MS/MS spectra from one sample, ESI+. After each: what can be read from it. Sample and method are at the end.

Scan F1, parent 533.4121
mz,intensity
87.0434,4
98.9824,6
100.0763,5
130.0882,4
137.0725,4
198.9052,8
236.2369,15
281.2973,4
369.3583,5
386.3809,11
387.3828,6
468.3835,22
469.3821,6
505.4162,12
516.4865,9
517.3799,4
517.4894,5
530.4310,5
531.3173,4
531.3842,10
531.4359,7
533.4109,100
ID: Mass differences fit CO to 505.4162. Fragments with one fitting formula: 87.0434 C4H7O2+. Eluted at 8.9 min.

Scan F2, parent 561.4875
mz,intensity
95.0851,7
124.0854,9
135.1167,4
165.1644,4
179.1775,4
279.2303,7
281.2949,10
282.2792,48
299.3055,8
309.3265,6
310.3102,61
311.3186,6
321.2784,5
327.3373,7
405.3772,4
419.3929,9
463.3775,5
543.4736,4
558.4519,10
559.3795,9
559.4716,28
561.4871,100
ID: Tentative composition C36H65O4+. This scan alone may not settle the call. Eluted at 9.0 min.

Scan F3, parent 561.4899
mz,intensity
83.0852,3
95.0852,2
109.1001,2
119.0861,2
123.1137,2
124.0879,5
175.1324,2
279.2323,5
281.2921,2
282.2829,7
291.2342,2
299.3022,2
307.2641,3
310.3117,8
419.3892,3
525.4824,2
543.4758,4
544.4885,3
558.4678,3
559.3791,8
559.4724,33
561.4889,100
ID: Tentative composition C36H65O4+. This scan alone may not settle the call. Eluted at 9.0 min.

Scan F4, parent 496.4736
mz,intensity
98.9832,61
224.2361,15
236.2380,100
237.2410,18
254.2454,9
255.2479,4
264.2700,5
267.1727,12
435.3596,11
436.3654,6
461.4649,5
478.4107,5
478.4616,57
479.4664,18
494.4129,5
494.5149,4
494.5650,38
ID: The ion is C31H62NO3+. Eluted at 9.0 min.

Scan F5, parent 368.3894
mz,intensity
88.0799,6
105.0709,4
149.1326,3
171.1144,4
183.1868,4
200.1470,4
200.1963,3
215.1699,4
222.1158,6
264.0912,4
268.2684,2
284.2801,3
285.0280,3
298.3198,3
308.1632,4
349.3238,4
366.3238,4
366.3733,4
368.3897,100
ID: Tentative composition C24H50NO+. This scan alone may not settle the call. Eluted at 8.9 min.

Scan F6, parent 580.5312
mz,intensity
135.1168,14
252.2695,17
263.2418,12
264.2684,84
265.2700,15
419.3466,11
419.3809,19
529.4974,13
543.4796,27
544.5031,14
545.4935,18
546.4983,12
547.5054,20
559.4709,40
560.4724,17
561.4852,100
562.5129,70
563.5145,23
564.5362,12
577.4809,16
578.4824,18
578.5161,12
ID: Tentative composition C36H70NO4+. Eluted at 8.9 min.

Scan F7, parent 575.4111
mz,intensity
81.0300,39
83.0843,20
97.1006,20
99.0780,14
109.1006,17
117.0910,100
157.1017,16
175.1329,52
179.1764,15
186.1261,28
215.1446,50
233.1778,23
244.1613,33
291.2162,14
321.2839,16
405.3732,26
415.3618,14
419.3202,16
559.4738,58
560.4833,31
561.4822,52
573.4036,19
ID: Fragments with one fitting formula: 117.0910 C6H13O2+, 109.1006 C8H13+, 97.1006 C7H13+. Eluted at 8.9 min.

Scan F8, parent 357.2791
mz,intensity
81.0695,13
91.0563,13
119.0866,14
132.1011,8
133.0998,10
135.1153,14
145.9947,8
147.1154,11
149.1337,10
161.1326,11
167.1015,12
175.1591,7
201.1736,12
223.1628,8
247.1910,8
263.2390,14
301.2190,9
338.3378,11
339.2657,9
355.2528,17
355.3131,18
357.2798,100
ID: Tentative composition C24H37O2+. Eluted at 8.9 min.

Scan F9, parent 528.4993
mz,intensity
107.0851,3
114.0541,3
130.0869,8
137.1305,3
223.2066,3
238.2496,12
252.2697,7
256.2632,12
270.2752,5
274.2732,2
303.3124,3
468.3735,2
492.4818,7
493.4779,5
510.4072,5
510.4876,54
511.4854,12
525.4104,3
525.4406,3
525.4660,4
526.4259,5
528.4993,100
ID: Likely formula C32H65NO4 ([M+H]+, ion C32H66NO4+). (p = 0.77). Eluted at 8.9 min.
Annotated peaks: 107.0851: C8H11+; 114.0541: C5H8NO2+; 130.0869: C6H12NO2+; 256.2632: C16H34NO+; 274.2732: C16H36NO2+; 510.4876: C32H64NO3+ loss of H2O; 528.4993: C32H66NO4+ precursor

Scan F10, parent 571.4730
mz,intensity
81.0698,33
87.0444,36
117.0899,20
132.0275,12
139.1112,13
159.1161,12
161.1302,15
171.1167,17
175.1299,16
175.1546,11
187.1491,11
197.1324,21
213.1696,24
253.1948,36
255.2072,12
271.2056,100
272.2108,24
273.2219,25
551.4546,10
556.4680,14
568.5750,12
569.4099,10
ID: Tentative composition C37H63O4+. (p = 0.78). Eluted at 8.8 min.
Annotated peaks: 81.0698: C6H9+; 87.0444: C4H7O2+; 117.0899: C6H13O2+; 139.1112: C9H15O+; 159.1161: C12H15+; 171.1167: C13H15+; 197.1324: C15H17+; 253.1948: C19H25+; 271.2056: C19H27O+

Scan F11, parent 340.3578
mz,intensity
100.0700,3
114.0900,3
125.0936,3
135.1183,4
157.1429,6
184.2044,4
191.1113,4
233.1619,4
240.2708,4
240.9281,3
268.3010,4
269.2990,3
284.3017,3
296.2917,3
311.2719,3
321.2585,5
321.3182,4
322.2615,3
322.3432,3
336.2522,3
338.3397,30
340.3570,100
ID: Tentative composition C22H46NO+. Eluted at 8.9 min.

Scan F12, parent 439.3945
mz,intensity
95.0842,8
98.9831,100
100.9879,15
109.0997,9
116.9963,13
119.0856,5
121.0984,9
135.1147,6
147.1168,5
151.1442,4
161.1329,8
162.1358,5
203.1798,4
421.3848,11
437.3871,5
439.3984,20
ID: Tentative composition C31H51O+. This scan alone may not settle the call. Some main peaks are unassigned, so the spectrum may be mixed. Eluted at 8.9 min.

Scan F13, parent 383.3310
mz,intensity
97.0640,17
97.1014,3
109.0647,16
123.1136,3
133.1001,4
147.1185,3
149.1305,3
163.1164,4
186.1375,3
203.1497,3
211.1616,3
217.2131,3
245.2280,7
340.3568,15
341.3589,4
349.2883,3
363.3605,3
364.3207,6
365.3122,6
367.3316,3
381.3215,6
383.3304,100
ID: Tentative composition C27H43O+. Eluted at 8.9 min.

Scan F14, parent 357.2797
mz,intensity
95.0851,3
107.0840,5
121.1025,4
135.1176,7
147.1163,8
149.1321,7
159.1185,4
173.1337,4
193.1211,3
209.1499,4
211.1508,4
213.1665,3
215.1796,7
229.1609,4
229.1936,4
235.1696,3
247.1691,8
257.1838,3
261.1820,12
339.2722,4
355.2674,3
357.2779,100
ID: The ion is C24H37O2+. Eluted at 8.9 min.

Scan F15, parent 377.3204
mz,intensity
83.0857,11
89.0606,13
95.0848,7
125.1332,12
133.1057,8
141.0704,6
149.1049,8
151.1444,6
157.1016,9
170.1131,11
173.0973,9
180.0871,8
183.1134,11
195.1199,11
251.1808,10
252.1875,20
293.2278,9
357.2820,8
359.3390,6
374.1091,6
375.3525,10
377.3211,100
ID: The ion is C28H41+. This scan alone may not settle the call. Eluted at 8.9 min.

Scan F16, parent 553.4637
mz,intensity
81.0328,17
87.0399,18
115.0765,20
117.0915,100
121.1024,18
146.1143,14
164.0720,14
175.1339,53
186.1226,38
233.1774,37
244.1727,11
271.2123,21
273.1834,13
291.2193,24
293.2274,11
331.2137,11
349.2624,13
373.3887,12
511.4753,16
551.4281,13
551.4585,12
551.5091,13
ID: Tentative composition C37H61O3+. Another ion of the same compound would help confirm this. Some main peaks are unassigned, so the spectrum may be mixed. Eluted at 8.8 min.

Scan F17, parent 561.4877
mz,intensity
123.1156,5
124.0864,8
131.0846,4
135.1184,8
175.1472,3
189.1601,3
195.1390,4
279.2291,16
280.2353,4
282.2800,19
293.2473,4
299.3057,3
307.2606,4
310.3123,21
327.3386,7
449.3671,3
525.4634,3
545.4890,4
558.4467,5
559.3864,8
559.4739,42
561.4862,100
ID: Tentative composition C36H65O4+. Eluted at 9.0 min.

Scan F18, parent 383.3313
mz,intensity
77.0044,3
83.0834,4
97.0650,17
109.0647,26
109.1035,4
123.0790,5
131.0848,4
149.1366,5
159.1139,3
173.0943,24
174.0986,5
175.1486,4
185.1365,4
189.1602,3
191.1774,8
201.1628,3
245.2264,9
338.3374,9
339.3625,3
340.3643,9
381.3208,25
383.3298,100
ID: Tentative composition C27H43O+. Eluted at 8.9 min.

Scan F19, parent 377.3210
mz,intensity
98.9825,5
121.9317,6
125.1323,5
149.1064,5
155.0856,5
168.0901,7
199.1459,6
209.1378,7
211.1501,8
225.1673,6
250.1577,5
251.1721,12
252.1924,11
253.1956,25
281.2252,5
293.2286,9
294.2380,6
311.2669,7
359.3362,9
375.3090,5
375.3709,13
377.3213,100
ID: Likely formula C28H44O2 ([M+H-2H2O]+, ion C28H41+). Eluted at 9.0 min.

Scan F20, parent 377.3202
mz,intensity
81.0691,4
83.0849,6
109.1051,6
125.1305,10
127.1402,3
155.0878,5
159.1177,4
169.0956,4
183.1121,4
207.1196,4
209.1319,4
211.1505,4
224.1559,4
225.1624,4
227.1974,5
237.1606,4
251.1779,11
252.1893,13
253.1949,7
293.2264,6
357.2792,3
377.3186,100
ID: Fragments with one fitting formula: 83.0849 C6H11+. Eluted at 8.9 min.

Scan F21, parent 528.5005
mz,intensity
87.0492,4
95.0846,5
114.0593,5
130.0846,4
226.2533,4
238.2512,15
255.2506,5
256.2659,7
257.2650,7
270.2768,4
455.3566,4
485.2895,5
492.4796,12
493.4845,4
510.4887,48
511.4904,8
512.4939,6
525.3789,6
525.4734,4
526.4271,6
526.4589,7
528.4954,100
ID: Probably Cer 32:0;O3, C32H65NO4, as [M+H]+. Eluted at 8.9 min.

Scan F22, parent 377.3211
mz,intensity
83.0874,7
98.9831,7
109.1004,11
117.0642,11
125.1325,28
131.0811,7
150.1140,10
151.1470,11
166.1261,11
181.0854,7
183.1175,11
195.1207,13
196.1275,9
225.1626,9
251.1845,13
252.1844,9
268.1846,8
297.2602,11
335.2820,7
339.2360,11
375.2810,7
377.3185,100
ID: The ion is C28H41+. This scan alone may not settle the call. Eluted at 9.0 min.

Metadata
Organism or sample type: Homo sapiens
MS platform: maXis
Study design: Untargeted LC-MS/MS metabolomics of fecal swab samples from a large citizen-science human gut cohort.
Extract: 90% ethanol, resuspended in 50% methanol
Material: feces
Clinical group: healthy
Study: AmericanGut3K dataset
